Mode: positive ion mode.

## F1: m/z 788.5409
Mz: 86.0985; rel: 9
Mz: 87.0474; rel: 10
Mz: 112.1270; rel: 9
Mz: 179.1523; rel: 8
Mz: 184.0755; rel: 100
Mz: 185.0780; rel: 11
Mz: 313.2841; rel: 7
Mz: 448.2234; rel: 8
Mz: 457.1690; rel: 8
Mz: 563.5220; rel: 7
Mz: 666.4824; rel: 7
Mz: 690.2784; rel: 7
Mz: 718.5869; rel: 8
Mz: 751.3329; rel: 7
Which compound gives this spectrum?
Ion formula probably C42H79NO10P+. Likely class: Glycerophospholipids. Estimated probability 0.79. Elutes at 8.8 min.

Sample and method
Organism or sample type: Homo sapiens
Mass spectrometer: maXis
Run details: method: C18 RP-UHPLC, positive mode, maXis Impact; material: breast milk; extract: 80% methanol
Study: Breast Milk metabolomics - Solvent Screen - take 2
